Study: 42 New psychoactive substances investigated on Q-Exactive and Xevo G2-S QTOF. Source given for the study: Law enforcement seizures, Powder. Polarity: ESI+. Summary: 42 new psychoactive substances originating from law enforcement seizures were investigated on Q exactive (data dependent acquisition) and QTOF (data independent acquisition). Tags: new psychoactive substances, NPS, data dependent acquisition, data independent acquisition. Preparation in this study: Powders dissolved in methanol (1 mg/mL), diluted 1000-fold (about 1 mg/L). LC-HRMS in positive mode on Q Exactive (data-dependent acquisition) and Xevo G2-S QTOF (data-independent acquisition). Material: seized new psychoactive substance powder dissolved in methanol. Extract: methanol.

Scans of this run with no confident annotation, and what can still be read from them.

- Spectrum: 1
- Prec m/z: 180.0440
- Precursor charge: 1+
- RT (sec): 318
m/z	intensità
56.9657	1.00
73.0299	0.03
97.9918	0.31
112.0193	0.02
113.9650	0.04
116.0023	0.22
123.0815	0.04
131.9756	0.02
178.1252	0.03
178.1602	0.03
Reads as calcium adduct ion (CaC6H10N3O+). Confidence 0.62.

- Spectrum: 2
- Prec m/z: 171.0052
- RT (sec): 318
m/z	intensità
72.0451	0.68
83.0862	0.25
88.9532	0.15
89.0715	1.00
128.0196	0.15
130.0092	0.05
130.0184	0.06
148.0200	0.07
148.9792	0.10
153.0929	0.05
No formula scored well. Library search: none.

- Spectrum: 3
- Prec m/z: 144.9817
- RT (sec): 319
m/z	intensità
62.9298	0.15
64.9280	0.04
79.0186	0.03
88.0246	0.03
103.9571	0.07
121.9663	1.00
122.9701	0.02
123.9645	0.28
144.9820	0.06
Reads as inorganic or metal-containing ion. Confidence 0.80.

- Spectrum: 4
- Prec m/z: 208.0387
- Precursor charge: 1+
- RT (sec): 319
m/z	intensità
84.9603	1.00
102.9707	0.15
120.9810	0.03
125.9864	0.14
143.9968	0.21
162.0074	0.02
Reads as calcium adduct ion (CaC7H10N3O2+). Confidence 0.80.

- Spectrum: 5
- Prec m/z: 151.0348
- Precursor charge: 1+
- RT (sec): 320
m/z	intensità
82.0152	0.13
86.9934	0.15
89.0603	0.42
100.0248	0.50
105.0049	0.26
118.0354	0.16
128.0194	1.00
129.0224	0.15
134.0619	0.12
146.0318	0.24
Reads as magnesium adduct ion (MgC5H7N2O2+). Confidence 0.79.

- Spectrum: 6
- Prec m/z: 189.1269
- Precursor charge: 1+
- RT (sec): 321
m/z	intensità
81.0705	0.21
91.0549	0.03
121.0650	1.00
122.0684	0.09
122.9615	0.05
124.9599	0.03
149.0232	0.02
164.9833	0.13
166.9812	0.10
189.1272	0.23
Ion formula C13H17O+; adduct and structure open. A better scan would help confirm this. Confidence 0.97.
Assigned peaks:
- 81.0705: C6H9+ (C7H8O lost)
- 121.0650: C8H9O+ (C5H8 lost)
- 189.1272: C13H17O+ precursor

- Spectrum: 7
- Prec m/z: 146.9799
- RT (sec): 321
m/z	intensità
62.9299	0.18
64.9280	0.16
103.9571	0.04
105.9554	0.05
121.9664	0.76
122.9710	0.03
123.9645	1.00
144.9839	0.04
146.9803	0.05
Reads as inorganic or metal-containing ion. Confidence 0.80.

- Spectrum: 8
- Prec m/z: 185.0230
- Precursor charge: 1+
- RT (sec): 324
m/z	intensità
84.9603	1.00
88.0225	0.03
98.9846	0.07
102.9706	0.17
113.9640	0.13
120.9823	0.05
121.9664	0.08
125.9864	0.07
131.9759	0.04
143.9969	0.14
Reads as calcium adduct ion (CaC6H8N3Na+). Confidence 0.73.

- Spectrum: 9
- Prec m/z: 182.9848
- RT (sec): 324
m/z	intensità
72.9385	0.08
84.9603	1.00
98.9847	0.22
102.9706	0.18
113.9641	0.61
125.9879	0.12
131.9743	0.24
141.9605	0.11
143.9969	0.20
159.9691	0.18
Reads as inorganic or metal-containing ion. A better scan would help confirm this. Confidence 0.78.

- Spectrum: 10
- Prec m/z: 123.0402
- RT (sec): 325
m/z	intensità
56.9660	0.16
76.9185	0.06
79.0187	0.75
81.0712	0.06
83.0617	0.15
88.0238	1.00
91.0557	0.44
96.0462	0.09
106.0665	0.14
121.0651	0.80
No formula scored well. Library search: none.

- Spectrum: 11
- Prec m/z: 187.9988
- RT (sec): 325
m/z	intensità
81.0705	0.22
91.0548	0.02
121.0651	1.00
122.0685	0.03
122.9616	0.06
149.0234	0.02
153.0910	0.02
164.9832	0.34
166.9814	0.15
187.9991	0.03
Reads as inorganic or metal-containing ion. A better scan would help confirm this. Confidence 0.78.

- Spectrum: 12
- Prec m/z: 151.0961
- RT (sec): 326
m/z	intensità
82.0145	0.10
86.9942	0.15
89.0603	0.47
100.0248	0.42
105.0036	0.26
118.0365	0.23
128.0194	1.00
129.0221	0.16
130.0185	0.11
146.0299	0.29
Ion formula C6H15O4+; adduct and structure open. Some main peaks are unassigned, so the spectrum may be mixed.

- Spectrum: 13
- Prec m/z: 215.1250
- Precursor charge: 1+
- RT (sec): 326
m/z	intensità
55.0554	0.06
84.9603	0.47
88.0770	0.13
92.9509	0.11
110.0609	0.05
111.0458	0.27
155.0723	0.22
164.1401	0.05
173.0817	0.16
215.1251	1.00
No formula scored well. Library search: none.

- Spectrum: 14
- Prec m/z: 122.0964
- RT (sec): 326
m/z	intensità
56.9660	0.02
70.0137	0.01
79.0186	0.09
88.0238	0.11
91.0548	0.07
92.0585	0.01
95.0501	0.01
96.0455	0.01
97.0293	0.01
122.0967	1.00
Ion formula C8H12N+; adduct and structure open. A better scan would help confirm this.

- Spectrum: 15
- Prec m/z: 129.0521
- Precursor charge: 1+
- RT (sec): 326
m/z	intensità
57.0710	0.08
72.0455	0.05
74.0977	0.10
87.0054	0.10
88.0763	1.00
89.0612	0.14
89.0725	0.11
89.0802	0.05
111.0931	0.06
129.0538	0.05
Losses from the precursor: C3H6 to 87.0054. Small ions: 89.0612 C4H9O2+, 57.0710 C4H9+. No formula scored well. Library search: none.

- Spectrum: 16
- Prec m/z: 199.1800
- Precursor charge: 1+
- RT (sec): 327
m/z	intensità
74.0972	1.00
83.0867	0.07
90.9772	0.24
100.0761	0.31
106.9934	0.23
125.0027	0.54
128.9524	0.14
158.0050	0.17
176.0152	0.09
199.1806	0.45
Likely formula C11H22N2O ([M+H]+, ion C11H23N2O+).

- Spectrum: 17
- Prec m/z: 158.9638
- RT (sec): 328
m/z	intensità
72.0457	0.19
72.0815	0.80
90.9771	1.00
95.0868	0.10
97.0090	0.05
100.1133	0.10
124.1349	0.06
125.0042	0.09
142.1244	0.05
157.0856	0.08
No formula scored well. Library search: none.

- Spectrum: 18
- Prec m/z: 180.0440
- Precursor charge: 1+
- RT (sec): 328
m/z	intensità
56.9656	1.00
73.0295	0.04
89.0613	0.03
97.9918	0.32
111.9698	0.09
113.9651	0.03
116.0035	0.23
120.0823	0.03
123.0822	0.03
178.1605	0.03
Reads as calcium adduct ion (CaC6H10N3O+). Confidence 0.62.

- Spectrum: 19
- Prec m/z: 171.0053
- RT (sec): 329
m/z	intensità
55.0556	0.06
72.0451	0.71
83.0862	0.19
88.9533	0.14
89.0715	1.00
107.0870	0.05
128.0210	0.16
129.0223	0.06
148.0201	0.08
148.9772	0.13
No formula scored well. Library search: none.

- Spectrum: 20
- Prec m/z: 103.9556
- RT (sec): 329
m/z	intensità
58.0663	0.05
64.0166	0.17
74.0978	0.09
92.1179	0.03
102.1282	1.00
No formula scored well. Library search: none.

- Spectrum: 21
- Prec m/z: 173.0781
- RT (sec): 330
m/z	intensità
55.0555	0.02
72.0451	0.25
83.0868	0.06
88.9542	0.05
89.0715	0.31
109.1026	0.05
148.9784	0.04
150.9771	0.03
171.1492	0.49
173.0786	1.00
Best ion formula, uncertain: C6H14NaO4+. Another ion of the same compound would help confirm this. Some main peaks are unassigned, so the spectrum may be mixed.

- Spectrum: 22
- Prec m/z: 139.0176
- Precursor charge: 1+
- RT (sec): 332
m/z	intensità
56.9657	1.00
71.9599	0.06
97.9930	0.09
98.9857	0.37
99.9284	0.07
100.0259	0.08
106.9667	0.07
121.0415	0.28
Reads as calcium adduct ion (CaC4H7N2O+). A better scan would help confirm this. Confidence 0.90.

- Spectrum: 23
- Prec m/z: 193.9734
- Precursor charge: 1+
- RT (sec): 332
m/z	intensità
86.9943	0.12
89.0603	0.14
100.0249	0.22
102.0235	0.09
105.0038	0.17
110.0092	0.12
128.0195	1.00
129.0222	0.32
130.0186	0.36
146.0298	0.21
No formula scored well. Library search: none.

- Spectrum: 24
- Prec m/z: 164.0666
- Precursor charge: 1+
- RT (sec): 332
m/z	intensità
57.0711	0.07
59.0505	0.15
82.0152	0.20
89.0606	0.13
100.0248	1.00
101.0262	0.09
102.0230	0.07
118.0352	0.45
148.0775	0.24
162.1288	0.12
Reads as magnesium adduct ion (MgC6H10N3O+). A better scan would help confirm this. Confidence 0.85.

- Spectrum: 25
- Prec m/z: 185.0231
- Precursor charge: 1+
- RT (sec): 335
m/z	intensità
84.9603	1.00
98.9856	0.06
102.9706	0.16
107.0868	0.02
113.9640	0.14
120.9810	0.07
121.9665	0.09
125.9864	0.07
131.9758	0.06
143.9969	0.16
Reads as calcium adduct ion (CaC6H8N3Na+). Confidence 0.73.

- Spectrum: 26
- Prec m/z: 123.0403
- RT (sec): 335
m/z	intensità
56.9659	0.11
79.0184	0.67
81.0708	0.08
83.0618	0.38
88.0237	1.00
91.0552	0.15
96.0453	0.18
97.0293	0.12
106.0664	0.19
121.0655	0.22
No formula scored well. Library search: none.

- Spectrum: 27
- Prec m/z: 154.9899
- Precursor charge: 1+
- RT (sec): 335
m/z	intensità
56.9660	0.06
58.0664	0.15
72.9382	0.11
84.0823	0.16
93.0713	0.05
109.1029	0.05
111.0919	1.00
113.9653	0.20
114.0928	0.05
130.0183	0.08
No formula scored well. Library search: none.

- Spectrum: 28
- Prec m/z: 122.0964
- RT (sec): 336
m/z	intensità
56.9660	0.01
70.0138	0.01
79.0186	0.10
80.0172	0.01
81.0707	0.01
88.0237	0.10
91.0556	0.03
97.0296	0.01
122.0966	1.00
Ion formula C8H12N+; adduct and structure open. A better scan would help confirm this.

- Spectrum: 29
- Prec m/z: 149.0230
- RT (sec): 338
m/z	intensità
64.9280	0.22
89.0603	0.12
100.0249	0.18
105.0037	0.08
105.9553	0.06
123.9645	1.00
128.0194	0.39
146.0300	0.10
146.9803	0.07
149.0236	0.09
Best ion formula, uncertain: C8H5O3+. The call may need more than this one scan. Some main peaks are unassigned, so the spectrum may be mixed.

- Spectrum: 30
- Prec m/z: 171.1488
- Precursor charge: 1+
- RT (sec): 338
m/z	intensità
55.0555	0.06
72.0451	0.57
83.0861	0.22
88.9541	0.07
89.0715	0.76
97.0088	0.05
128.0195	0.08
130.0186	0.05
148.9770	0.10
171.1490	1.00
Likely formula C9H18N2O ([M+H]+, ion C9H19N2O+). Confidence 0.88.
Ranked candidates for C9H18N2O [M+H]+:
- 3-Cyclohexyl-1,1-dimethylurea, CN(C)C(=O)NC1CCCCC1 (27%)
- other (73%)
Assigned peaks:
- 55.0555: C4H7+ (C5H12N2O lost)
- 72.0451: C3H6NO+ (C6H13N lost)
- 83.0861: C6H11+ (C3H8N2O lost)
- 89.0715: C3H9N2O+ (C6H10 lost)
- 171.1490: C9H19N2O+ precursor

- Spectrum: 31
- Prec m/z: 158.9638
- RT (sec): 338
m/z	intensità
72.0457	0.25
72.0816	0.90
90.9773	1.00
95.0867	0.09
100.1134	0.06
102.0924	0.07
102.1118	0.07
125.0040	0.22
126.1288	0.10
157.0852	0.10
No formula scored well. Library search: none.

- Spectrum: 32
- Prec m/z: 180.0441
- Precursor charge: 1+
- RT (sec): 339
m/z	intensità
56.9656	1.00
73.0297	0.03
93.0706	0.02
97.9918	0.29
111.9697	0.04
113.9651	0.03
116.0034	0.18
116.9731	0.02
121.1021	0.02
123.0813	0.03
Reads as calcium adduct ion (CaC6H10N3O+). Confidence 0.62.

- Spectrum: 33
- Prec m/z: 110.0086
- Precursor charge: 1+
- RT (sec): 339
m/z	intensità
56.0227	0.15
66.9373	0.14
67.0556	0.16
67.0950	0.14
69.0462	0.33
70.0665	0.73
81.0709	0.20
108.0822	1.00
No formula scored well. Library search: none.

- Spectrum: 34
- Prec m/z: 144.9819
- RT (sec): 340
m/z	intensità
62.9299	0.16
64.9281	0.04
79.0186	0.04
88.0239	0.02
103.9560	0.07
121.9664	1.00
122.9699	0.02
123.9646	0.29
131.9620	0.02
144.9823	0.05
Reads as inorganic or metal-containing ion. Confidence 0.80.
